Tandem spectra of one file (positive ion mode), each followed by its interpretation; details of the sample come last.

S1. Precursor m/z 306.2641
93.070 [5%] (C7H9+),
95.085 [7%] (C7H11+),
99.044 [7%] (C5H7O2+),
107.086 [5%] (C8H11+),
130.159 [14%],
145.122 [100%] (C8H17O2+),
149.096 [6%],
177.128 [36%],
189.091 [10%],
271.170 [8%]
What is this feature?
Best ion formula, uncertain: C16H36NO4+. A better scan would help confirm this. Confidence 0.74. tR 9.5 min.

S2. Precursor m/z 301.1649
81.070 [4%],
93.070 [3%],
95.086 [5%] (C7H11+),
99.044 [7%] (C5H7O2+),
109.065 [3%],
113.060 [100%] (C6H9O2+),
119.086 [4%] (C9H11+),
121.065 [3%],
121.101 [4%],
209.117 [6%] (C12H17O3+ (loss of C3H8O3))
Annotation?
Best ion formula, uncertain: C15H25O6+. Another ion of the same compound would help confirm this. Confidence 0.90. tR 9.5 min.

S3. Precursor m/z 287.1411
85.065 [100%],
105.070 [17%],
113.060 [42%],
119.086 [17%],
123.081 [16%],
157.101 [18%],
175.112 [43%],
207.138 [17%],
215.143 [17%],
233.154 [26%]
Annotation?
Low-mass fragments fit 157.101 C12H13+, 119.086 C9H11+, 113.060 C6H9O2+, 105.070 C8H9+, 85.065 C5H9O+. Ranked ion formulas (unconfirmed): C14H24O4P+ 0.40; C15H24ClO3+ 0.11. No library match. tR 9.5 min.

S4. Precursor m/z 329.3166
81.070 [3%],
95.086 [5%] (C7H11+),
98.984 [86%],
99.044 [3%],
107.086 [3%],
174.992 [9%],
176.989 [4%],
268.264 [100%] (C17H34NO+ (loss of C2H7NO)),
312.225 [6%],
329.317 [11%] (precursor)
Best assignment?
Tentatively N,N-dimethyl-3-(tetradecanoylamino)propan-1-amine oxide, CCCCCCCCCCCCCC(=O)NCCC[N+](C)(C)[O-] or a related isomer (C19H40N2O2, [M+H]+). Confidence 0.69. tR 9.5 min.
Candidates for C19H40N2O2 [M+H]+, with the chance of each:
0.69 N,N-dimethyl-3-(tetradecanoylamino)propan-1-amine oxide, CCCCCCCCCCCCCC(=O)NCCC[N+](C)(C)[O-]
0.31 none of these

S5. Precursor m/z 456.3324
95.086 [40%] (C7H11+),
99.044 [40%] (C5H7O2+),
107.086 [46%] (C8H11+),
109.065 [38%] (C7H9O+),
121.101 [50%],
167.107 [36%] (C10H15O2+),
183.102 [57%] (C10H15O3+),
385.275 [82%] (C25H37O3+ (loss of H9NO3)),
403.286 [100%],
421.298 [99%]
Which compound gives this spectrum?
C25H46NO6+; most likely C25H42O6 as [M+NH4]+. No structure assigned. Confidence 0.96. tR 9.6 min.
Candidates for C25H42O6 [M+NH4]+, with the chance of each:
0.10 Herboxidiene, COC(C(C)O)C(C)C1OC1(C)CC(C)C=CC=C(C)C1OC(CC(=O)O)CCC1C
0.90 none of these

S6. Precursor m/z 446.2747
99.044 [19%] (C5H7O2+),
101.060 [19%] (C5H9O2+),
109.065 [15%] (C7H9O+),
111.044 [31%] (C6H7O2+),
129.055 [39%] (C6H9O3+),
147.065 [17%] (C6H11O4+),
183.102 [35%] (C10H15O3+),
201.112 [89%] (C10H17O4+),
401.218 [45%] (C20H33O8+ (loss of C2H7N)),
446.275 [100%] (precursor)
Annotation?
C22H40NO8+; most likely C22H36O8 as [M+NH4]+. No structure assigned. Confidence 0.88. tR 9.6 min.

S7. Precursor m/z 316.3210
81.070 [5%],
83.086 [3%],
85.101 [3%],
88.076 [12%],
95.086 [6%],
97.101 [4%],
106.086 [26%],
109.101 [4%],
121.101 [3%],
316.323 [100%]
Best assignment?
Ranked ion formulas (unconfirmed): C19H42NO2+ 0.68. If C19H42NO2+: main product ions: 109.101 C8H13+, 106.086 C4H12NO2+, 97.101 C7H13+, 95.086 C7H11+, 88.076 C4H10NO+, 85.101 C6H13+, 83.086 C6H11+, 81.070 C6H9+. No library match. tR 9.6 min.

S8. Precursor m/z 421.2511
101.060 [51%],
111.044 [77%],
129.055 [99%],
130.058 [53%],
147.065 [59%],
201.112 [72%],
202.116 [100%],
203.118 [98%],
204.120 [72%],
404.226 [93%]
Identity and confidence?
Reads as magnesium adduct ion (MgC18H39NO8+). Confidence 0.54. tR 9.6 min.

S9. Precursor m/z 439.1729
93.070 [89%] (C7H9+),
95.049 [81%] (C6H7O+),
95.086 [85%] (C7H11+),
99.044 [98%] (C5H7O2+),
107.086 [90%] (C8H11+),
109.065 [100%] (C7H9O+),
111.081 [73%] (C7H11O+),
121.101 [88%],
133.101 [76%],
149.096 [79%]
Identity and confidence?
C20H32KO8+; most likely C20H32O8 as [M+K]+. No structure assigned. Another ion of the same compound would help confirm this. Confidence 0.78. tR 9.6 min.

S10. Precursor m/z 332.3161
85.101 [10%] (C6H13+),
86.060 [5%] (C4H8NO+),
88.076 [2%],
93.070 [2%],
95.049 [5%] (C6H7O+),
95.086 [2%],
118.086 [5%] (C5H12NO2+),
122.081 [67%] (C4H12NO3+),
284.295 [3%],
332.316 [100%] (precursor)
Annotation?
Best ion formula, uncertain: C19H42NO3+. Confidence 0.55. tR 9.6 min.

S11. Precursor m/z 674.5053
95.049 [7%] (C6H7O+),
99.044 [7%] (C5H7O2+),
109.065 [8%] (C7H9O+),
115.075 [18%] (C6H11O2+),
117.091 [100%] (C6H13O2+),
135.080 [6%],
165.091 [6%] (C10H13O2+),
175.133 [44%] (C9H19O3+),
183.102 [8%] (C10H15O3+),
233.175 [17%] (C12H25O4+)
What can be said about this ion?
Tentatively PPG (11), CC(O)COC(C)COC(C)COC(C)COC(C)COC(C)COC(C)COC(C)COC(C)COC(C)COC(C)CO (C33H68O12, [M+NH4]+). Confidence 0.67. tR 9.6 min.
Candidates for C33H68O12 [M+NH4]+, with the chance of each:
0.67 PPG (11), CC(O)COC(C)COC(C)COC(C)COC(C)COC(C)COC(C)COC(C)COC(C)COC(C)COC(C)CO
0.33 none of these

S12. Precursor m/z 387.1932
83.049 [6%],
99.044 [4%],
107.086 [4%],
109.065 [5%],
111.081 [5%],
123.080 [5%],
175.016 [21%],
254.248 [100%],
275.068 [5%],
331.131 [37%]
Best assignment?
Best ion formula, uncertain: C21H27N2O5+. A better scan would help confirm this. Much of the strong signal is not assigned to this ion. tR 9.6 min.

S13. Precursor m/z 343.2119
93.070 [16%] (C7H9+),
95.086 [18%] (C7H11+),
97.065 [31%] (C6H9O+),
109.101 [25%] (C8H13+),
111.081 [41%] (C7H11O+),
119.086 [17%] (C9H11+),
139.075 [85%] (C8H11O2+),
157.086 [100%] (C8H13O3+),
173.117 [20%] (C9H17O3+),
311.186 [29%] (C17H27O5+ (loss of CH4O))
What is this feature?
C18H31O6+; most likely C18H30O6 as [M+H]+. No structure assigned. Confidence 0.84. tR 9.7 min.

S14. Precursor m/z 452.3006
93.070 [62%] (C7H9+),
99.044 [96%] (C5H7O2+),
107.086 [65%] (C8H11+),
109.065 [70%] (C7H9O+),
149.096 [66%],
165.091 [64%] (C10H13O2+),
167.107 [65%] (C10H15O2+),
183.102 [92%] (C10H15O3+),
399.256 [77%],
417.268 [100%]
Identity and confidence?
C25H42NO6+; most likely C25H38O6 as [M+NH4]+. No structure assigned. Confidence 0.94. tR 9.7 min.

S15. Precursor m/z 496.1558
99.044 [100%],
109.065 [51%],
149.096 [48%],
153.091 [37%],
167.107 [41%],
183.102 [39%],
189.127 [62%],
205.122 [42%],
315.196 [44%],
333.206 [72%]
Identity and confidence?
Low-mass fragments fit 167.107 C10H15O2+, 153.091 C9H13O2+, 109.065 C7H9O+, 99.044 C5H7O2+. Ranked ion formulas (unconfirmed): C17H32NNaO12P+ 0.09. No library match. tR 9.7 min.

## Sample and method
Source given for the study: environmental samples
Instrument: Q Exactive
Preparation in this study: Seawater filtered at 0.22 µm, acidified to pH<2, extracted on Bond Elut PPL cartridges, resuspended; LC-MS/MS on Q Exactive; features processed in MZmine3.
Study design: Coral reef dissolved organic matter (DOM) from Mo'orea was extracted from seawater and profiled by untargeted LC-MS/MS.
Method: Q Exactive LC-MS/MS, PPL extract
Setting: coral reef, Mo'orea
Material: seawater DOM (PPL extract)
Dataset: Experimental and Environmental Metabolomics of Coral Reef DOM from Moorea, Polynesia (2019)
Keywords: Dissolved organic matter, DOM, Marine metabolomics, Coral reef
